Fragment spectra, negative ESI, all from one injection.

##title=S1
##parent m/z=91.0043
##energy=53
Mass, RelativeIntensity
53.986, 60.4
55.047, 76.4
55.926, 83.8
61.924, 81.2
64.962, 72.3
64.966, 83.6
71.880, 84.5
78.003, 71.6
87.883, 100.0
Likely inorganic or metal-containing ion. Confidence 0.65. tR 1.1 min.

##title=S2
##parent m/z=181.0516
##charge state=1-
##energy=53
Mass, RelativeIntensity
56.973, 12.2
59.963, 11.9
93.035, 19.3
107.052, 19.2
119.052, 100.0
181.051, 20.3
Mass differences fit C2H2O3 to 107.052. tR 1.9 min.

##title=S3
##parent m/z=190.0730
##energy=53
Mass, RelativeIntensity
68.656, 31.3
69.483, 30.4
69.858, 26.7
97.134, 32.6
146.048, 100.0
Best ion formula, uncertain: C8H8N5O-. A better scan would help confirm this. Some main peaks are unassigned, so the spectrum may be mixed. tR 3.1 min.

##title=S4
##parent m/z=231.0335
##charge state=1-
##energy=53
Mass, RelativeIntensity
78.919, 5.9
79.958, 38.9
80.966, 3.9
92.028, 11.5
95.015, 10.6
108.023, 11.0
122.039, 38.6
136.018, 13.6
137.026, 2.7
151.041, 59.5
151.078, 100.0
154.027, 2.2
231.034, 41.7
C9H11O5S-; most likely C9H12O5S as [M-H]-. No structure assigned. Likely class: Organic sulfuric acids and derivatives. Confidence 0.76. tR 1.5 min.
Peaks:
92.028: C6H4O-•
95.015: C5H3O2-
108.023: C6H4O2-•
136.018: C7H4O3-•
151.041: C8H7O3- (CH4O2S lost)
151.078: C9H11O2- (SO3 lost)
231.034: C9H11O5S- (precursor)

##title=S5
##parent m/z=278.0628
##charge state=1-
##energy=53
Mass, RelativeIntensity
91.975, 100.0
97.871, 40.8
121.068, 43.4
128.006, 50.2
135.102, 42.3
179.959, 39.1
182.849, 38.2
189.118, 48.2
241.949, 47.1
Best ion formula, uncertain: C7H17O9S-. The selected precursor is its M+1 isotope peak. tR 2.0 min.

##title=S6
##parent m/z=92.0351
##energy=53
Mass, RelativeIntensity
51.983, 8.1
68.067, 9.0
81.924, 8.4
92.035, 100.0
Best ion formula, uncertain: C2H6NO3-. tR 6.7 min.

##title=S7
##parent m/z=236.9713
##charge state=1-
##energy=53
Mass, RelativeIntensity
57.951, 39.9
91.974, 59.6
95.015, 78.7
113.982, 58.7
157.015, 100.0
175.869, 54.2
Likely inorganic or metal-containing ion. Confidence 0.65. tR 5.8 min.

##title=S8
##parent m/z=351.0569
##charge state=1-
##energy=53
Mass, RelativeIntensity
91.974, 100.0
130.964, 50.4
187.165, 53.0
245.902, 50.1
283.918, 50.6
Likely inorganic or metal-containing ion. Confidence 0.65. tR 6.0 min.

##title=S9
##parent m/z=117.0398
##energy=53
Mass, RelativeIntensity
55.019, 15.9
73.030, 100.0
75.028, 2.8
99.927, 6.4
Not annotated. The spectrum may be mixed. tR 2.3 min.

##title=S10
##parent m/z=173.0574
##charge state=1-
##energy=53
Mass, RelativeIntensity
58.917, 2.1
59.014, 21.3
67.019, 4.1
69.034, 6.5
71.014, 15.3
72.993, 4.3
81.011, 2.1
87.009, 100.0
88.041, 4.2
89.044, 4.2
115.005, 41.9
Not annotated. tR 5.0 min.

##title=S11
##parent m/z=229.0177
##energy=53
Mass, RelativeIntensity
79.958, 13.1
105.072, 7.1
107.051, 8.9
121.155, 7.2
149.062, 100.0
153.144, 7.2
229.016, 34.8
Mass differences fit SO3 to 149.062. Tentative formulas, best first: C9H9O5S- (55% of fragment height). tR 2.6 min.

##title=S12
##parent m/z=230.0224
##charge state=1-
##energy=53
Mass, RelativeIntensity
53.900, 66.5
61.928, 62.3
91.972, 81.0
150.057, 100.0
Likely inorganic or metal-containing ion. Confidence 0.65. tR 3.6 min.

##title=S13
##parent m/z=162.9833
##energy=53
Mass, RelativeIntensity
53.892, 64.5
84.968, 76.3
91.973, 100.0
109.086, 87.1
Likely inorganic or metal-containing ion. Confidence 0.65. The spectrum may be mixed. tR 0.4 min.

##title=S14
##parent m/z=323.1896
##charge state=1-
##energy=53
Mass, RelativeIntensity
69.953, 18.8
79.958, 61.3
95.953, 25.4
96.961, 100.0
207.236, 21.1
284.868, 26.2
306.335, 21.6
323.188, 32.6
Tentatively 2-tridecoxyethyl hydrogen sulfate, CCCCCCCCCCCCCOCCOS(=O)(=O)O or a related isomer (C15H32O5S, [M-H]-). Confidence 0.51. tR 1.5 min.
Candidates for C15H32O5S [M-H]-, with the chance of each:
2-tridecoxyethyl hydrogen sulfate, CCCCCCCCCCCCCOCCOS(=O)(=O)O: 0.39
none of these: 0.61
Peaks:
96.961: HO4S-
323.188: C15H31O5S- (precursor)

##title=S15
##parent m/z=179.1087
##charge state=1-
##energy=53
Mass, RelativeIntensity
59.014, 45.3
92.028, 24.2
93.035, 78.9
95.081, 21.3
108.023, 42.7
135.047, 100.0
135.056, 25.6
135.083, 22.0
Unknown. tR 1.4 min.

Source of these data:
Sample origin: Rattus norvegicus
Instrument: Thermo Q Exactive Orbitrap
This injection: treatment: vehicle (saline); material: serum; health: chronic social isolation (depression model); time: 3 weeks treatment; chromatography: HILIC; SeQuant ZIC-HILIC (150 x 2.1mm,5um)
Study: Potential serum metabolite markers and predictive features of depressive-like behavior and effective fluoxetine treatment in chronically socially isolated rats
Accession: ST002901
